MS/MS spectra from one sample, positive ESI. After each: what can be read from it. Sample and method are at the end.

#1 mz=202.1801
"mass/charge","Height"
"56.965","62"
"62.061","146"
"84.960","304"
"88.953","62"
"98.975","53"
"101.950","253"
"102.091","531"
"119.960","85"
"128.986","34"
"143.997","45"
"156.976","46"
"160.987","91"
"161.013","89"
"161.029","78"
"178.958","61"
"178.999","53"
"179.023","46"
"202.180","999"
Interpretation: Likely formula C11H23NO2 ([M+H]+, ion C11H24NO2+). RT = 17 s

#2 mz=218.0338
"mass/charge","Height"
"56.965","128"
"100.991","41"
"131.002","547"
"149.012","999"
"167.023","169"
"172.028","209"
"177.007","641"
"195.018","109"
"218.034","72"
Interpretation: Reads as metal adduct ion. Confidence 0.84. RT = 17 s

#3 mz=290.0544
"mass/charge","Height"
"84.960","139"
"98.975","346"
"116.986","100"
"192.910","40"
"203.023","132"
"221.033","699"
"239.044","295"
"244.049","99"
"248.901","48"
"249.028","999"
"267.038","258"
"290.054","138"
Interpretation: Likely calcium adduct ion: CaC9H16NO7+. Confidence 0.70. RT = 17 s

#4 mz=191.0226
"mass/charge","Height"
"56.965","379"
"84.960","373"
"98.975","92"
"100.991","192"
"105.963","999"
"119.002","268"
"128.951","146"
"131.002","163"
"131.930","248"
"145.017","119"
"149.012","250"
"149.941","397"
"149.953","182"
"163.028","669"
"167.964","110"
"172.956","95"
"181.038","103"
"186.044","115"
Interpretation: Likely calcium adduct ion: CaC5H11O5+. Confidence 0.56. RT = 17 s

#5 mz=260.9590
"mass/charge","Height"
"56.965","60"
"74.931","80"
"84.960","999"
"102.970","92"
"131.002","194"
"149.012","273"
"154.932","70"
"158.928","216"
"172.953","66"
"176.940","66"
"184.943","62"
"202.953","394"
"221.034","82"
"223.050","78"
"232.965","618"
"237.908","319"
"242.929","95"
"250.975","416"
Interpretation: Reads as inorganic or metal-containing ion. Confidence 0.80. RT = 18 s

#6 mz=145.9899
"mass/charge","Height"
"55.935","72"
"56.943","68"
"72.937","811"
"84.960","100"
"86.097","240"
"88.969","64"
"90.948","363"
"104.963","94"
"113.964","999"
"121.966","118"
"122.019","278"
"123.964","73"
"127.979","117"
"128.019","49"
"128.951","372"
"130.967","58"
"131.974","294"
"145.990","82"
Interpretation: Reads as inorganic or metal-containing ion. Confidence 0.80. RT = 19 s

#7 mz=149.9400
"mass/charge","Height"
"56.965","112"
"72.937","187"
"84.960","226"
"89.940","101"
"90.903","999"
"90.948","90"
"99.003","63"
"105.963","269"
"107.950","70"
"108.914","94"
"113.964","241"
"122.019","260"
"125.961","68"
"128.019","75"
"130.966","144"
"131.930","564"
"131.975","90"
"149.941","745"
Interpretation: Reads as inorganic or metal-containing ion. Confidence 0.80. RT = 19 s

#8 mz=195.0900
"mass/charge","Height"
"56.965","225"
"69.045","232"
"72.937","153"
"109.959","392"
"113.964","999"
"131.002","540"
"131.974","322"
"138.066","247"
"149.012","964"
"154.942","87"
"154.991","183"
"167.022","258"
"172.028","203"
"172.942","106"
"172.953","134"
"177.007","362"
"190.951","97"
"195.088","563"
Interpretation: Likely calcium adduct ion: CaC6H19O4+. Confidence 0.60. RT = 19 s

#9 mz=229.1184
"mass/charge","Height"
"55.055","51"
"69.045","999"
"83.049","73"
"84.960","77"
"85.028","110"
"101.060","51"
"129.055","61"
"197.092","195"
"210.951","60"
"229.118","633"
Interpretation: Ion formula probably C10H17N2O4+. Class: Organooxygen compounds. Confidence 0.82. RT = 20 s.
Peaks:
55.055 C4H7+ (C6H10N2O4 lost)
69.045 C3H5N2+ (C7H12O4 lost)
83.049 C5H7O+ (C5H10N2O3 lost)
85.028 C4H5O2+ (C6H12N2O2 lost)
101.060 C5H9O2+ (C5H8N2O2 lost)
129.055 C6H9O3+ (C4H8N2O lost)
197.092 C9H13N2O3+ (CH4O lost)
229.118 C10H17N2O4+ precursor

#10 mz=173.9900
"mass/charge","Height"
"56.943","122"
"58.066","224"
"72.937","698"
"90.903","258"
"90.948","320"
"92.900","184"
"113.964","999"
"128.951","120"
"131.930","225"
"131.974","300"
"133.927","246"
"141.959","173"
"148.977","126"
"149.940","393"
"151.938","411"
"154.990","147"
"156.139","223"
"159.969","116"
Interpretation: Reads as inorganic or metal-containing ion. Confidence 0.80. RT = 20 s

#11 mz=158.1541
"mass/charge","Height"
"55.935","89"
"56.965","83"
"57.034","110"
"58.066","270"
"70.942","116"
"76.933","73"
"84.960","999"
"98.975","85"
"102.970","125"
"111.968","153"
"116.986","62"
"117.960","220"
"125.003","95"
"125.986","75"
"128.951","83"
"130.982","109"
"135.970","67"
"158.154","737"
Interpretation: Ion formula probably C9H20NO+. Some main peaks are unassigned, so the spectrum may be mixed. RT = 20 s

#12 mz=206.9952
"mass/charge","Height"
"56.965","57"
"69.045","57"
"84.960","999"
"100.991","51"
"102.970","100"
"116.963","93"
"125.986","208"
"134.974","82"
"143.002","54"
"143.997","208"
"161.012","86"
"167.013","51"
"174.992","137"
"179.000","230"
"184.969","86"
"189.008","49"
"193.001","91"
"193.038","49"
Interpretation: Precursor loses CO to 179.000. RT = 21 s

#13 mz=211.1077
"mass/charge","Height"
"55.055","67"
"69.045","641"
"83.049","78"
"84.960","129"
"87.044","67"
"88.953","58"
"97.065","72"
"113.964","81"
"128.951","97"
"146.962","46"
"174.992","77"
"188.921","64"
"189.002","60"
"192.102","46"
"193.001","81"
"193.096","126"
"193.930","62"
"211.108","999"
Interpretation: Likely formula C10H14N2O3 ([M+H]+, ion C10H15N2O3+). Confidence 0.89. RT = 21 s.
Structure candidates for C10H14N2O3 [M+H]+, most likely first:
O=C(O)CCCCCC(=O)n1ccnc1 (in silico), p=0.11
other, p=0.89
Peaks:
55.055 C4H7+ (C6H8N2O3 lost)
69.045 C3H5N2+ (C7H10O3 lost)
83.049 C5H7O+ (C5H8N2O2 lost)
87.044 C4H7O2+ (C6H8N2O lost)
97.065 C6H9O+ (C4H6N2O2 lost)
193.096 C10H13N2O2+ (H2O lost)
211.108 C10H15N2O3+ precursor

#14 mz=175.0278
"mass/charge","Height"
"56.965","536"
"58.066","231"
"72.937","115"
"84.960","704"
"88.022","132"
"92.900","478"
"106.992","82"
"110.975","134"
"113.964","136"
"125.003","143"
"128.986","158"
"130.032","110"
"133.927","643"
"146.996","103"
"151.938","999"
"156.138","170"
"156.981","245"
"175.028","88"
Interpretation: Reads as inorganic or metal-containing ion. Confidence 0.65. RT = 22 s

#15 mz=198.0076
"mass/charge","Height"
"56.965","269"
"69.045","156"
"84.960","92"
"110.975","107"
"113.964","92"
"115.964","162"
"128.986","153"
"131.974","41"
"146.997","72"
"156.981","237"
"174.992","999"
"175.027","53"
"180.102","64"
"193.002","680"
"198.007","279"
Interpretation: Likely calcium adduct ion: CaC6H8NO4+. Confidence 0.94. RT = 22 s

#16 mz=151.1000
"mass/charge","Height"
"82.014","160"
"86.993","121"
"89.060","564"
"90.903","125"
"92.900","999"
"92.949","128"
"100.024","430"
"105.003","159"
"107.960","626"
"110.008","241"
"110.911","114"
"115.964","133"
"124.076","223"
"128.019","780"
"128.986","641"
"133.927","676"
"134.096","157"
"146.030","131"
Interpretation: By mass alone: 134.096 C9H12N+, 124.076 C7H10NO+. RT = 23 s

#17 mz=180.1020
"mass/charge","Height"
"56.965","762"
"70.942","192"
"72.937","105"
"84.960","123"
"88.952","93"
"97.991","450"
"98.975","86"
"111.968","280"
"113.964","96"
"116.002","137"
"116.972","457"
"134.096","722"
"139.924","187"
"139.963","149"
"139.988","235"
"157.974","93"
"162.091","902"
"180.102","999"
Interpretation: Likely formula C10H13NO2 ([M+H]+, ion C10H14NO2+). Some main peaks are unassigned, so the spectrum may be mixed. RT = 23 s

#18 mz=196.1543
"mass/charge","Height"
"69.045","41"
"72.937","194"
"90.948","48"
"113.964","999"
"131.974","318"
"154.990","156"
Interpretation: Reads as inorganic or metal-containing ion. Confidence 0.80. RT = 23 s

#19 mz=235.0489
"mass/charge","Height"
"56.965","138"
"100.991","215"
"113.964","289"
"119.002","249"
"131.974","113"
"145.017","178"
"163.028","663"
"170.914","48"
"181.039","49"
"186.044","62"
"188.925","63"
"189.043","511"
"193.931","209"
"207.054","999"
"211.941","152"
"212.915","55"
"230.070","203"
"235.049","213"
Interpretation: Reads as metal adduct ion. Confidence 0.90. RT = 23 s

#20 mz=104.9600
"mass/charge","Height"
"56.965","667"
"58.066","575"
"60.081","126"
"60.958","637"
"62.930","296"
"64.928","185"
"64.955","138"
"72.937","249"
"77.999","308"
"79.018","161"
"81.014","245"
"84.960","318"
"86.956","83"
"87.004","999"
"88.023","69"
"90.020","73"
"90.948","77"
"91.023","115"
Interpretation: No confident match or formula. RT = 24 s

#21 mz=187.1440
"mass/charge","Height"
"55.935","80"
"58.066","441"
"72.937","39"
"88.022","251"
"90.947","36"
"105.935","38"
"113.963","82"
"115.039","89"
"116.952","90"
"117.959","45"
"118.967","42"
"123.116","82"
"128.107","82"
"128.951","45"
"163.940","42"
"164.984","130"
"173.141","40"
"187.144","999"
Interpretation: Ion formula probably C9H19N2O2+. RT = 25 s

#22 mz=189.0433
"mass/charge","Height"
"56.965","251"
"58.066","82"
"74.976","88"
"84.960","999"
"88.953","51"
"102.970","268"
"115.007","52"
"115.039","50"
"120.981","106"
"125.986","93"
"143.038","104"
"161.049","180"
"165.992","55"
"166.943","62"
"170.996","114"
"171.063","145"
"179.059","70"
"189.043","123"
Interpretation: Likely calcium adduct ion: CaC7H12NONa+. Confidence 0.69. RT = 25 s

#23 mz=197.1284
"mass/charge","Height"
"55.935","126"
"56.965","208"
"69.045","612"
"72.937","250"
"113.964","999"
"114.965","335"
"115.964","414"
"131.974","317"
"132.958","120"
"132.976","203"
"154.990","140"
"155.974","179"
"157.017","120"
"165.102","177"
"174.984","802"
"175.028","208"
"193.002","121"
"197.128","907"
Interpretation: Ion formula probably C10H17N2O2+. Some main peaks are unassigned, so the spectrum may be mixed. RT = 26 s

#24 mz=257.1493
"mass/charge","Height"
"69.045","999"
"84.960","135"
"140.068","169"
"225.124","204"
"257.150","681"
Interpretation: Precursor loses CH4O to 225.124. By mass alone: 69.045 C3H5N2+. Formula candidates: C12H21N2O4+ (45% of fragment height). RT = 28 s

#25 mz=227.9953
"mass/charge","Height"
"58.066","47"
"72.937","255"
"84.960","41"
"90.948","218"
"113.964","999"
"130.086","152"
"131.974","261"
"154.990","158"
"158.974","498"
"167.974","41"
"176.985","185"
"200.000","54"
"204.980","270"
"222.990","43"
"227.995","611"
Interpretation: Reads as inorganic or metal-containing ion. Confidence 0.80. RT = 29 s

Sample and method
MS platform: Q Exactive
Study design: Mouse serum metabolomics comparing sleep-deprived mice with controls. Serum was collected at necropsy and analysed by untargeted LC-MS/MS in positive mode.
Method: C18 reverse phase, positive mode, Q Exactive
Run type: blank
Study: ONR Primary - plasma
